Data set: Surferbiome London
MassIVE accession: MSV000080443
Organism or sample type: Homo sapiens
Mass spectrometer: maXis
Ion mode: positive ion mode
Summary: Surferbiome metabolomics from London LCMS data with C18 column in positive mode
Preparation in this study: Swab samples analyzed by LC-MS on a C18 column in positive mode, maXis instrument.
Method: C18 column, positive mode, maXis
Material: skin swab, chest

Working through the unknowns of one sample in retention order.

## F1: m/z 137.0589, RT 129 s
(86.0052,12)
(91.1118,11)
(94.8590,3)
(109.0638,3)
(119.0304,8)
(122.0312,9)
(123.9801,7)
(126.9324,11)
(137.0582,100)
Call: Ion formula probably C8H9O2+. May be an in-source fragment.

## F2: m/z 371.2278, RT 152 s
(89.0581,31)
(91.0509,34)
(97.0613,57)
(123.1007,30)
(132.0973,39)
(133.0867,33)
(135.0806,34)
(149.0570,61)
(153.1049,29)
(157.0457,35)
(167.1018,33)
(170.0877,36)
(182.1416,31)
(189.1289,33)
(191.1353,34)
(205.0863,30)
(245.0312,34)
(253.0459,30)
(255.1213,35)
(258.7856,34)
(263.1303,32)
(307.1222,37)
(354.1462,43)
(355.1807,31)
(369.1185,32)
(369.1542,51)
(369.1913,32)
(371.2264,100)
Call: Ion formula probably C16H35O9+. This scan alone may not settle the call. Some main peaks are unassigned, so the spectrum may be mixed.

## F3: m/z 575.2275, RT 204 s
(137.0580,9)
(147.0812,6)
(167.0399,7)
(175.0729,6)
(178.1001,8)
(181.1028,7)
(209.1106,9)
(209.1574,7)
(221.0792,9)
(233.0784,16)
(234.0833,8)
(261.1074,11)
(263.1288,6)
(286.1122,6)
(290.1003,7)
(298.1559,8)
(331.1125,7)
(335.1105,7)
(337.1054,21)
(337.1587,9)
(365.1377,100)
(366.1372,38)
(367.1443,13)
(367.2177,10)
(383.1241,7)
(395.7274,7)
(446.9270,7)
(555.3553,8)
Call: Unknown.

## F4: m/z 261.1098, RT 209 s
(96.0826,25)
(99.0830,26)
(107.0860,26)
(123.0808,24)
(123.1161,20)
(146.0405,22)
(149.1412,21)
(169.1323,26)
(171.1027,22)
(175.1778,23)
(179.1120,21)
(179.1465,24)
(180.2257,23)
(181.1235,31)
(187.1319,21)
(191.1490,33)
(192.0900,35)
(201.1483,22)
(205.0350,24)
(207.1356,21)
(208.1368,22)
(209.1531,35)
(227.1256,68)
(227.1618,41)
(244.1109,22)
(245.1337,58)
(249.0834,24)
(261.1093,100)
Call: Low-mass fragments fit 123.1161 C9H15+, 123.0808 C8H11O+, 107.0860 C8H11+.

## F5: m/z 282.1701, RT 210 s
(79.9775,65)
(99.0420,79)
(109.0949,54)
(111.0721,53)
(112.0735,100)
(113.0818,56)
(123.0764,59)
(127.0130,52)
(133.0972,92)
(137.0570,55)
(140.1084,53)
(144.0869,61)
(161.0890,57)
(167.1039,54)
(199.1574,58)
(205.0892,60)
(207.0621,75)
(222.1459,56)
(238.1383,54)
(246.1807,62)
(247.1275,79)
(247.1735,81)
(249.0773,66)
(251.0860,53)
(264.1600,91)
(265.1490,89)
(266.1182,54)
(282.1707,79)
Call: Ion formula probably C15H24NO4+. Some main peaks are unassigned, so the spectrum may be mixed.

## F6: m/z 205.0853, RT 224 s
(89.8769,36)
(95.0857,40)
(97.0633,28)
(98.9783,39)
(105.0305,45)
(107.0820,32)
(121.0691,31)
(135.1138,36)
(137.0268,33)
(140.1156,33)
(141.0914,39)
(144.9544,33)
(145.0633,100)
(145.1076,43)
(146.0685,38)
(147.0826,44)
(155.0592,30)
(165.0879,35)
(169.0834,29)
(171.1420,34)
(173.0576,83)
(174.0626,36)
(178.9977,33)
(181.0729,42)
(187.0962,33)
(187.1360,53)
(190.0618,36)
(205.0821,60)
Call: Losses from the precursor: CH4O to 173.0576, C2H4O2 to 145.0633. Low-mass fragments fit 141.0914 C8H13O2+, 95.0857 C7H11+.

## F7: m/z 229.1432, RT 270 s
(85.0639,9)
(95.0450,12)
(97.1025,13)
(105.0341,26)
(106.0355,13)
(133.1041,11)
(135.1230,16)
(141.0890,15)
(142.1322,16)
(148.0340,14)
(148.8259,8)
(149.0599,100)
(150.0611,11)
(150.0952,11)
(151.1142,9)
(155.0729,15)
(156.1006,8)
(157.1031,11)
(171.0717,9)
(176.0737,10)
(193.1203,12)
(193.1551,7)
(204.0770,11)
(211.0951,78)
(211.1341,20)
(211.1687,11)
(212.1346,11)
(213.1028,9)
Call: Ion formula probably C12H21O4+. Some main peaks are unassigned, so the spectrum may be mixed.

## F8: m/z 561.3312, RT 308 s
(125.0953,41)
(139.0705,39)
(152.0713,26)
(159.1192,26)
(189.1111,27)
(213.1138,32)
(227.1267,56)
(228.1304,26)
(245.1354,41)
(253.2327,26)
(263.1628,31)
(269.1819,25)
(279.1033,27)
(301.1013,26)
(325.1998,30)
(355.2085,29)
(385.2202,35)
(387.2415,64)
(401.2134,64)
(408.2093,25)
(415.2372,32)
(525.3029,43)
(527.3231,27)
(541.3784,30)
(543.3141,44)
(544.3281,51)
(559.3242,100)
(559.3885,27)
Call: Ion formula probably C28H49O11+. This scan alone may not settle the call.

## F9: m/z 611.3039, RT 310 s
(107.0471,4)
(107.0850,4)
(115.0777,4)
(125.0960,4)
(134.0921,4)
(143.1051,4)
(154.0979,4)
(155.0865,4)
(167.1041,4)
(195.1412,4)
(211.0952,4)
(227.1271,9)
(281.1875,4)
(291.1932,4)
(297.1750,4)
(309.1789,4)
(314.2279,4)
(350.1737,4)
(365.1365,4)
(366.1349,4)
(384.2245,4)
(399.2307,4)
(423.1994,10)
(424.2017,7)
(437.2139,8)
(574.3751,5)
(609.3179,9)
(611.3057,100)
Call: Ion formula C29H48NaO12+; adduct and structure open. This ion alone may not settle the call.

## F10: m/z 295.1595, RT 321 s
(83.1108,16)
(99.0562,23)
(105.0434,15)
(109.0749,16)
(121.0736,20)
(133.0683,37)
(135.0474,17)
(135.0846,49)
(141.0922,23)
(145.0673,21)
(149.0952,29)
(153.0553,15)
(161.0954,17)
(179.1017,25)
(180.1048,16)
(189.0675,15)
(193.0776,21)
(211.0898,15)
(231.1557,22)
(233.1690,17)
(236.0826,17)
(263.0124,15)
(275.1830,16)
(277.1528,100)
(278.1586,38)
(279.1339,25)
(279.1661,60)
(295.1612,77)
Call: Low-mass fragments fit 109.0749 C6H9N2+.

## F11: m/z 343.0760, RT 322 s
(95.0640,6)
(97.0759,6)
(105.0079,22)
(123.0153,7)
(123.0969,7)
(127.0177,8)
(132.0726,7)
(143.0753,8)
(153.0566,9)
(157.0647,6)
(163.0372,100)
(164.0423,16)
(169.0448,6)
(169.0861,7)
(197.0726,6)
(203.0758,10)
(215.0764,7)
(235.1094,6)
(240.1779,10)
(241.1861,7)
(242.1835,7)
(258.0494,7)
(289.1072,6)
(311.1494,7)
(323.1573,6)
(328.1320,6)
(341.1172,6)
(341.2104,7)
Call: Low-mass fragments fit 97.0759 C5H9N2+.

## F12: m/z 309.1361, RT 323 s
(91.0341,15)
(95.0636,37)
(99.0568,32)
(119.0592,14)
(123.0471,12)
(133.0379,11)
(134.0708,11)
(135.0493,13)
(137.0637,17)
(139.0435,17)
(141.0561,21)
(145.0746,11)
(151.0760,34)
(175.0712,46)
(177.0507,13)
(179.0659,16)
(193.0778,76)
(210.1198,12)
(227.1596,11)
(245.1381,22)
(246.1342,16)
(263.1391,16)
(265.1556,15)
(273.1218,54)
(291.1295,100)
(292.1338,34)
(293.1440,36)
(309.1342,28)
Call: Low-mass fragments fit 145.0746 C9H9N2+, 119.0592 C7H7N2+.

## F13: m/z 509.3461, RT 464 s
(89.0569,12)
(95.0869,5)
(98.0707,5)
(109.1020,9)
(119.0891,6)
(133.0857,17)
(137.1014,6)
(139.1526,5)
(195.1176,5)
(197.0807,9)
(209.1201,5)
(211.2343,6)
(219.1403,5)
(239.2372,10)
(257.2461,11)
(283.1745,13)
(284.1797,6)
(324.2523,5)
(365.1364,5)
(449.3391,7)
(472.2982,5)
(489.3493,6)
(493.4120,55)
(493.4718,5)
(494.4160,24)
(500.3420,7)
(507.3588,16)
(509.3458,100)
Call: Low-mass fragments fit 133.0857 C6H13O3+, 98.0707 C4H8N3+. Often a marker: 133.0857 (polyethylene glycol unit); isomers are possible.

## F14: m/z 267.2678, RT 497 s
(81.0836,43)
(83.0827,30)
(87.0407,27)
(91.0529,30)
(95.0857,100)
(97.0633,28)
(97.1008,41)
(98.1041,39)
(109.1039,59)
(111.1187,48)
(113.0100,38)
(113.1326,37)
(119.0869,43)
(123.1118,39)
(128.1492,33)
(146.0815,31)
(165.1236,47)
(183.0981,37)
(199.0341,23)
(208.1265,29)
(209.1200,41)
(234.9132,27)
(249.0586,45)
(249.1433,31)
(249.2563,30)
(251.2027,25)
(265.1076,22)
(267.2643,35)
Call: Ion formula C18H35O+; adduct and structure open. Some main peaks are unassigned, so the spectrum may be mixed.

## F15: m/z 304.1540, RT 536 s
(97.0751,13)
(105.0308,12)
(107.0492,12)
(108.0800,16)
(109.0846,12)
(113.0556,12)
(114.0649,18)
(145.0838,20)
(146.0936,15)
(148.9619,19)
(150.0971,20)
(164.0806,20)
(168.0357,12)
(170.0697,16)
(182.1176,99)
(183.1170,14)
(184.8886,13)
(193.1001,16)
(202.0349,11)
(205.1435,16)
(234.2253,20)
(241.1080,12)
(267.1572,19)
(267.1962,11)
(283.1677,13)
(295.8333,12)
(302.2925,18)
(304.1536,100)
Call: Ion formula probably C17H22NO4+. Some main peaks are unassigned, so the spectrum may be mixed.

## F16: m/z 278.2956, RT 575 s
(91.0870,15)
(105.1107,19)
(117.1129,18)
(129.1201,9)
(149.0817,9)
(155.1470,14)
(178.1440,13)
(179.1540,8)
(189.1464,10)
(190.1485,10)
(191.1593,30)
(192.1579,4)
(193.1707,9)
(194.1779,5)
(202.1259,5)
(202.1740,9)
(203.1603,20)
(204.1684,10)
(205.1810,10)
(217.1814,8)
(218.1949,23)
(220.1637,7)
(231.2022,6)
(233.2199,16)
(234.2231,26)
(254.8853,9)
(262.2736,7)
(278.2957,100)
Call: Unassigned.

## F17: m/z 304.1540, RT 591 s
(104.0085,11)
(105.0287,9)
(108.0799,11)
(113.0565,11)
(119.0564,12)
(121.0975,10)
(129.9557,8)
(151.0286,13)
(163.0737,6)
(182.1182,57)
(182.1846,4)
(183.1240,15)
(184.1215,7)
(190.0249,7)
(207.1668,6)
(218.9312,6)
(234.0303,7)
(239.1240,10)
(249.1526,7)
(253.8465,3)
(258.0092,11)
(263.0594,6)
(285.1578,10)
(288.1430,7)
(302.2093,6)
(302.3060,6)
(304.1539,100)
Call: Ion formula probably C17H22NO4+.
